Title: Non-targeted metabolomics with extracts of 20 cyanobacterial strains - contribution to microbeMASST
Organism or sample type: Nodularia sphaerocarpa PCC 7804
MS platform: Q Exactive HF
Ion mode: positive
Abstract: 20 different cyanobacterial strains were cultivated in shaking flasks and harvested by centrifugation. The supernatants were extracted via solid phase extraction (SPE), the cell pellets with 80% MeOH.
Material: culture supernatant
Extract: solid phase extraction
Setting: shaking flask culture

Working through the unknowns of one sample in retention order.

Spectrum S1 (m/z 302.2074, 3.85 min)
68.050, 5 "C4H6N+"; 70.066, 66 "C4H8N+"; 72.045, 5 "C3H6NO+"; 72.081, 37 "C4H10N+"; 74.097, 7 "C4H12N+"; 84.081, 10 "C5H10N+"; 87.092, 4 "C4H11N2+"; 88.076, 36 "C4H10NO+"; 112.076, 6 "C6H10NO+ (C8H18N2O3 lost)"; 114.092, 68 "C6H12NO+ (C8H16N2O3 lost)"; 124.113, 5 "C8H14N+ (C6H14N2O4 lost)"; 126.128, 13 "C8H16N+ (C6H12N2O4 lost)"; 130.086, 28 "C6H12NO2+ (C8H16N2O2 lost)"; 131.118, 23 "C6H15N2O+ (C8H13NO3 lost)"; 141.139, 6 "C8H17N2+ (C6H11NO4 lost)"; 143.117, 6 "C7H15N2O+ (C7H13NO3 lost)"; 173.130, 8 "C8H17N2O2+ (C6H11NO2 lost)"; 183.149, 16 "C10H19N2O+ (C4H9NO3 lost)"; 185.164, 14; 200.176, 9 "C10H22N3O+ (C4H6O3 lost)"; 201.160, 28 "C10H21N2O2+ (C4H7NO2 lost)"; 218.186, 6; 227.175, 14 "C12H23N2O2+ (C2H5NO2 lost)"; 242.186, 13; 243.171, 20 "C12H23N2O3+ (C2H5NO lost)"; 250.952, 6; 260.197, 100 "C12H26N3O3+ (C2H2O lost)"; 302.207, 34 "C14H28N3O4+ precursor"
C14H28N3O4+; most likely C14H27N3O4 as [M+H]+. No structure assigned. Confidence 0.75.

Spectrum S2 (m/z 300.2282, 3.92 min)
72.045, 11 "C3H6NO+"; 72.081, 37 "C4H10N+"; 84.081, 6 "C5H10N+"; 86.060, 13 "C4H8NO+"; 102.091, 6 "C5H12NO+ (C10H18N2O2 lost)"; 114.092, 81 "C6H12NO+ (C9H18N2O2 lost)"; 126.128, 29 "C8H16N+ (C7H14N2O3 lost)"; 128.107, 73 "C7H14NO+ (C8H16N2O2 lost)"; 143.118, 12 "C7H15N2O+ (C8H15NO2 lost)"; 185.165, 100 "C10H21N2O+ (C5H9NO2 lost)"; 199.181, 64 "C11H23N2O+ (C4H7NO2 lost)"; 227.175, 51 "C12H23N2O2+ (C3H7NO lost)"; 240.207, 5 "C13H26N3O+ (C2H4O2 lost)"; 241.191, 20 "C13H25N2O2+ (C2H5NO lost)"; 244.202, 22 "C12H26N3O2+ (C3H4O lost)"; 244.885, 5; 258.218, 67 "C13H28N3O2+ (C2H2O lost)"; 300.227, 22 "C15H30N3O3+ precursor"
C15H30N3O3+; most likely C15H29N3O3 as [M+H]+. No structure assigned. Confidence 0.77.
Chance of each structure for C15H29N3O3 [M+H]+: CCC(=O)NCCCCN(CCCCNC(C)=O)C(C)=O (in silico), p=0.07; 6-acetamido-N-(5-acetamidopentyl)hexanamide, CC(=O)NCCCCCNC(=O)CCCCCNC(C)=O, p=0.05; other, p=0.88

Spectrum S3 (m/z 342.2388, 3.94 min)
72.082, 5 "C4H10N+"; 84.081, 4 "C5H10N+"; 86.060, 9 "C4H8NO+"; 114.092, 27 "C6H12NO+"; 126.128, 22 "C8H16N+"; 128.107, 65 "C7H14NO+"; 143.118, 10 "C7H15N2O+ (C10H17NO3 lost)"; 170.118, 20 "C9H16NO2+ (C8H16N2O2 lost)"; 185.165, 14 "C10H21N2O+ (C7H11NO3 lost)"; 227.175, 42 "C12H23N2O2+ (C5H9NO2 lost)"; 241.191, 34 "C13H25N2O2+ (C4H7NO2 lost)"; 282.218, 11 "C15H28N3O2+ (C2H4O2 lost)"; 283.203, 6 "C15H27N2O3+ (C2H5NO lost)"; 300.228, 100 "C15H30N3O3+ (C2H2O lost)"; 342.239, 11 "C17H32N3O4+ precursor"
C17H32N3O4+; most likely C17H31N3O4 as [M+H]+. No structure assigned. Class: Carboxylic acids and derivatives. Confidence 0.80.

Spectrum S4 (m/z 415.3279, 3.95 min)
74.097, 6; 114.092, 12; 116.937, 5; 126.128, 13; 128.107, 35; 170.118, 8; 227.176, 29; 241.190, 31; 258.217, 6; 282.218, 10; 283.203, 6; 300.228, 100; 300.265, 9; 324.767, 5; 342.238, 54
Small ions: 170.118 C9H16NO2+, 128.107 C7H14NO+, 126.128 C8H16N+, 114.092 C6H12NO+, 74.097 C4H12N+.

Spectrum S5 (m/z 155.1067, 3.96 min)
51.941, 6; 55.935, 6; 57.034, 100 "C3H5O+ (C6H10O lost)"; 67.055, 15 "C5H7+ (C4H8O2 lost)"; 72.938, 34; 81.070, 8 "C6H9+ (C3H6O2 lost)"; 83.930, 4; 90.948, 15; 95.086, 12 "C7H11+ (C2H4O2 lost)"; 97.065, 6 "C6H9O+ (C3H6O lost)"; 99.044, 4 "C5H7O2+ (C4H8 lost)"; 103.956, 5; 109.065, 4 "C7H9O+ (C2H6O lost)"; 109.102, 57 "C8H13+ (CH2O2 lost)"; 111.081, 4 "C7H11O+ (C2H4O lost)"; 113.060, 4 "C6H9O2+ (C3H6 lost)"; 113.964, 35; 116.966, 11; 128.951, 4; 130.982, 9; 131.950, 5; 131.973, 19; 131.983, 8; 137.096, 28 "C9H13O+ (H2O lost)"; 155.106, 9 "C9H15O2+ precursor"
C9H15O2+; most likely C9H14O2 as [M+H]+. No structure assigned. Confidence 0.88.

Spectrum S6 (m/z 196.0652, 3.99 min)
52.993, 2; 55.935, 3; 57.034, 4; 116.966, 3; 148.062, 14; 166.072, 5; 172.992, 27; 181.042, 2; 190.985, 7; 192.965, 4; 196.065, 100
Neutral losses: CH4S to 148.062. Small ions: 148.062 C6H6N5+.

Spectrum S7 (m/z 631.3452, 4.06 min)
72.081, 21 "C4H10N+"; 84.045, 5 "C4H6NO+"; 84.081, 8 "C5H10N+"; 102.092, 20 "C5H12NO+"; 107.049, 42 "C7H7O+"; 138.092, 4 "C8H12NO+"; 144.113, 25 "C6H14N3O+"; 147.044, 5 "C9H7O2+"; 161.140, 4 "C6H17N4O+"; 173.060, 4 "C11H9O2+"; 190.086, 83 "C11H12NO2+"; 208.097, 51 "C11H14NO3+"; 244.133, 9 "C15H18NO2+"; 354.133, 9; 425.206, 13; 453.205, 4; 596.308, 8 "C31H42N5O7+ (H2O + NH3 lost)"; 613.332, 4; 631.345, 100 "C31H47N6O8+ precursor"
Best ion formula, uncertain: C31H47N6O8+. The call may need more than this one scan. Confidence 0.74.

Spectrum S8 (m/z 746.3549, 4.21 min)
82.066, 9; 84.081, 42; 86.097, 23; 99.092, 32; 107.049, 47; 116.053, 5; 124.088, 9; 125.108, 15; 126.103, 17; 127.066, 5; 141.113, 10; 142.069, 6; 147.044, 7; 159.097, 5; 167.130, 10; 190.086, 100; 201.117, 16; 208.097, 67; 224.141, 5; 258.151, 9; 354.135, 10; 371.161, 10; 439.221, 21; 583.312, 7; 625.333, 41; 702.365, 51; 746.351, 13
Small ions: 167.130 C8H15N4+, 126.103 C6H12N3+, 125.108 C7H13N2+, 124.088 C6H10N3+, 107.049 C7H7O+, 99.092 C5H11N2+, 86.097 C5H12N+, 84.081 C5H10N+. Often a marker: 86.097 (leucine or isoleucine immonium), 84.081 (lysine or pipecolate immonium); isomers are possible.

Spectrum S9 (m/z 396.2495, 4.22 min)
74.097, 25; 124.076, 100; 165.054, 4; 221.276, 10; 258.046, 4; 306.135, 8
Candidate ion formulas, none certain: C20H34N3O5+, score 0.57. Top candidate: [M+H]+ of C20H33N3O5. Under C20H34N3O5+: main product ions: 124.076 C7H10NO+, 74.097 C4H12N+.

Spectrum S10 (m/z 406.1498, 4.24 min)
84.045, 8 "C4H6NO+"; 107.049, 100 "C7H7O+"; 135.044, 40 "C8H7O2+"; 135.866, 6; 145.065, 14 "C10H9O+"; 190.085, 33; 208.096, 38; 290.091, 7
Best ion formula, uncertain: C20H24NO8+. Confidence 0.84.

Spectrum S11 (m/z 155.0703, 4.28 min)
51.941, 4; 57.034, 6 "C3H5O+ (C5H6O2 lost)"; 72.938, 16; 90.948, 6; 95.050, 15 "C6H7O+ (C2H4O2 lost)"; 109.065, 30 "C7H9O+ (CH2O2 lost)"; 109.102, 7; 113.964, 17; 116.967, 4; 131.973, 10; 137.060, 100 "C8H9O2+ (H2O lost)"; 155.070, 16 "C8H11O3+ precursor"
C8H11O3+; most likely C8H10O3 as [M+H]+. No structure assigned. Confidence 0.84.

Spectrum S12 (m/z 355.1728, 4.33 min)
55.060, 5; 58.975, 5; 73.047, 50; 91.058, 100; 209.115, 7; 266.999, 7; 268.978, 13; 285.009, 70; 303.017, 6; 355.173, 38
Reads as siloxane background ion. Confidence 0.95.

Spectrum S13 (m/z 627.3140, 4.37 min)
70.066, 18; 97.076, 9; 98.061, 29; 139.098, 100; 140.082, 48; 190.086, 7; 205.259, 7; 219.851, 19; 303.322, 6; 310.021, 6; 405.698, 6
Small ions: 140.082 C6H10N3O+, 139.098 C6H11N4+, 98.061 C5H8NO+, 97.076 C5H9N2+, 70.066 C4H8N+. Often a marker: 70.066 (proline immonium); isomers are possible. Candidate ion formulas, none certain: C31H43N6O8+, score 0.09.

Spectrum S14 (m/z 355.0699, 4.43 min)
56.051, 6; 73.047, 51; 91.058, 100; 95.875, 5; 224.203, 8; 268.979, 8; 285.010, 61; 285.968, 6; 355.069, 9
Reads as siloxane background ion. Confidence 0.95.

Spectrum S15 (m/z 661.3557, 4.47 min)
82.066, 9 "C5H8N+"; 84.045, 5 "C4H6NO+"; 86.097, 31 "C5H12N+"; 99.092, 47 "C5H11N2+"; 100.076, 20 "C5H10NO+"; 107.049, 45 "C7H7O+"; 141.113, 16 "C6H13N4+"; 142.097, 15 "C6H12N3O+"; 147.044, 7 "C9H7O2+"; 152.107, 5 "C9H14NO+"; 173.059, 5 "C11H9O2+"; 190.086, 100 "C11H12NO2+"; 208.097, 71 "C11H14NO3+"; 258.148, 10 "C14H18N4O+•"; 354.133, 13 "C18H18N4O4+•"; 371.161, 8 "C20H23N2O5+"; 439.222, 25; 467.217, 9; 583.312, 10 "C31H43N4O7+ (CH6N2O2 lost)"; 625.334, 42 "C32H45N6O7+ (2 H2O lost)"; 643.344, 56 "C32H47N6O8+ (H2O lost)"
C32H49N6O9+; most likely C32H48N6O9 as [M+H]+. No structure assigned. Confidence 0.78.

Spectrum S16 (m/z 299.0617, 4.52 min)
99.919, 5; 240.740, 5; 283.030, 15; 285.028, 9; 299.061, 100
Best ion formula, uncertain: C12H16N2O3PS+.
